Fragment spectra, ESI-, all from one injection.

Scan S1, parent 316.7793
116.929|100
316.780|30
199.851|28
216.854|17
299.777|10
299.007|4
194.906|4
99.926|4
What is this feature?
Likely inorganic or metal-containing ion. tR 4.6 min. Energy setting: 40.

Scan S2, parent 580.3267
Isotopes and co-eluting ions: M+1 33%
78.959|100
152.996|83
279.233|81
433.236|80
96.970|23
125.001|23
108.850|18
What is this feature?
Candidate ion formulas, none certain: C27H51NO10P-, score 0.82. If C27H51NO10P-: fragment formulas: 433.236 C21H38O7P-, 279.233 C18H31O2-, 152.996 C3H6O5P-, 125.001 C2H6O4P-, 96.970 H2O4P-, 78.959 O3P-. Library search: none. tR 4.5 min. Energy setting: 40.

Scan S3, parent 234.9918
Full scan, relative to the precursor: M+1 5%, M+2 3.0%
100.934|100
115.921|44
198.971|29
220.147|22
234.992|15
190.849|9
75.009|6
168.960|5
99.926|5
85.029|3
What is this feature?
Likely metal adduct ion. tR 4.6 min. Energy setting: 40.

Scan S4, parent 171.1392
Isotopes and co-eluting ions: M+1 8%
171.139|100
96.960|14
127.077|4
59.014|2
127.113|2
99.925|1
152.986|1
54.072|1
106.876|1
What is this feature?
Likely formula C10H20O2 ([M-H]-, ion C10H19O2-). tR 4.5 min. Energy setting: 40.

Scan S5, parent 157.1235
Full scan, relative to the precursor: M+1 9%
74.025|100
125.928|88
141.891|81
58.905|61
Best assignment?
The ion is C9H17O2-. Some main peaks are unassigned, so the spectrum may be mixed. tR 4.5 min. Energy setting: 40.

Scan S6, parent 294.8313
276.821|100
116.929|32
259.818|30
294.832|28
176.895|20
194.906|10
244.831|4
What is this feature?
Likely inorganic or metal-containing ion. tR 4.6 min. Energy setting: 40.

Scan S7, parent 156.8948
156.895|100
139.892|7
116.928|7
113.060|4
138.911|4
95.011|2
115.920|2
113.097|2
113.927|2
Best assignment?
Likely inorganic or metal-containing ion. The spectrum may be mixed. tR 4.6 min. Energy setting: 40.

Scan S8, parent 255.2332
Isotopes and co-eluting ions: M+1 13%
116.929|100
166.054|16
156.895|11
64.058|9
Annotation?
Tentative composition C16H31O2-. May be an in-source fragment. Some main peaks are unassigned, so the spectrum may be mixed. tR 4.5 min. Energy setting: 40.

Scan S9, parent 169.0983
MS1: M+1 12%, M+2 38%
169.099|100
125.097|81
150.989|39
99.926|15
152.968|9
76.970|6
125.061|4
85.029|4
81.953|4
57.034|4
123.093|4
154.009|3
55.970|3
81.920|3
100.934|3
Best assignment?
No formula scored well. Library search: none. tR 4.6 min. Energy setting: 40.

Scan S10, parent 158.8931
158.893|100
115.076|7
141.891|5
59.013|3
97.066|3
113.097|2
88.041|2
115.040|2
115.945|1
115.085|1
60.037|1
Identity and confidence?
No formula scored well. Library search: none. tR 4.6 min. Energy setting: 40.

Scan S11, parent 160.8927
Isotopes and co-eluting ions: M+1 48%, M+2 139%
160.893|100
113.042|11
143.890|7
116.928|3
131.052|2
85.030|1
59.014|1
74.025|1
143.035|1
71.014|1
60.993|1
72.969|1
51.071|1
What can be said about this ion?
No formula scored well. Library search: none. tR 4.6 min. Energy setting: 40.

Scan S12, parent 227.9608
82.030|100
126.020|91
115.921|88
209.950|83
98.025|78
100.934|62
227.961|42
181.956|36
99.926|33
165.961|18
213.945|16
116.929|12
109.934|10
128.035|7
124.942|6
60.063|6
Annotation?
Likely inorganic or metal-containing ion. tR 4.6 min. Energy setting: 40.

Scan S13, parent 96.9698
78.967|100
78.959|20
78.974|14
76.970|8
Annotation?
Likely inorganic or metal-containing ion. The spectrum may be mixed. tR 4.6 min. Energy setting: 40.

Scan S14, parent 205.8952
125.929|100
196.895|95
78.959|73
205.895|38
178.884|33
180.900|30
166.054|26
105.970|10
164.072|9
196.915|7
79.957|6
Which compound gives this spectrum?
Likely inorganic or metal-containing ion. tR 4.6 min. Energy setting: 40.

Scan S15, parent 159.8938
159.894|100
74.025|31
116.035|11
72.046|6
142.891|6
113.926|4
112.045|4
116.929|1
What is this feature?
No formula scored well. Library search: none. tR 4.5 min. Energy setting: 40.

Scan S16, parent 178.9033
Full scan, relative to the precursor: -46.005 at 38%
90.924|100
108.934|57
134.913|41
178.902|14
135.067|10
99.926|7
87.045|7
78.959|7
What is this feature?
Likely inorganic or metal-containing ion. tR 4.6 min. Energy setting: 40.

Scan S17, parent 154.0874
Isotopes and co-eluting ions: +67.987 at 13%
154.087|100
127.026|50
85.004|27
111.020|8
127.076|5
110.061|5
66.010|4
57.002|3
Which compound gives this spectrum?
Neutral losses: HCN to 127.076. No formula scored well. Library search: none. tR 4.6 min. Energy setting: 40.

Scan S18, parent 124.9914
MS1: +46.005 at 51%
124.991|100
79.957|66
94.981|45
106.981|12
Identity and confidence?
Likely Isethionic acid, O=S(=O)(O)CCO (C2H6O4S, [M-H]-). Likely class: Organic sulfonic acids and derivatives. tR 4.6 min. Energy setting: 40.
Fragment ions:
  94.981: CH3O3S- (loss of CH2O)
  106.981: C2H3O3S- (loss of H2O)
  124.991: C2H5O4S- precursor
Ranked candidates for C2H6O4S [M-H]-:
  Isethionic acid, O=S(=O)(O)CCO (89%)
  not listed (11%)

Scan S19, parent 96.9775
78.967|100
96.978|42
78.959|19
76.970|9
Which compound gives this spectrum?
Likely inorganic or metal-containing ion. The spectrum may be mixed. tR 4.6 min. Energy setting: 40.

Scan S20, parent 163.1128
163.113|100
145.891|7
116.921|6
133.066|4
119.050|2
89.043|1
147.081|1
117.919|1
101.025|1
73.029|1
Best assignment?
Likely formula C11H16O ([M-H]-, ion C11H15O-). The spectrum may be mixed. tR 4.6 min. Energy setting: 40.

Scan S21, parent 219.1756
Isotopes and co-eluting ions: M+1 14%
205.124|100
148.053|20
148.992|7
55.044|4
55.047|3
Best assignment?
Tentative composition C15H23O-. Some main peaks are unassigned, so the spectrum may be mixed. tR 4.6 min. Energy setting: 40.

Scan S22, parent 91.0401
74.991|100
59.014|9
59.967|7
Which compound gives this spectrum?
Tentative composition C3H7O3-. Some main peaks are unassigned, so the spectrum may be mixed. The spectrum may be mixed. tR 4.6 min. Energy setting: 40.

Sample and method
MS platform: Thermo Q Exactive HF-X Orbitrap
Study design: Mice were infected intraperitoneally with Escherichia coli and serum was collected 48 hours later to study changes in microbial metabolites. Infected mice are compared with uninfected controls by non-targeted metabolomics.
This injection: run type: pooled QC; method: negative ion data-dependent MS/MS; material: Blood (serum); chromatography: HILIC; SeQuant ZIC- pHILIC (150 x 2.1mm,5um)
Title: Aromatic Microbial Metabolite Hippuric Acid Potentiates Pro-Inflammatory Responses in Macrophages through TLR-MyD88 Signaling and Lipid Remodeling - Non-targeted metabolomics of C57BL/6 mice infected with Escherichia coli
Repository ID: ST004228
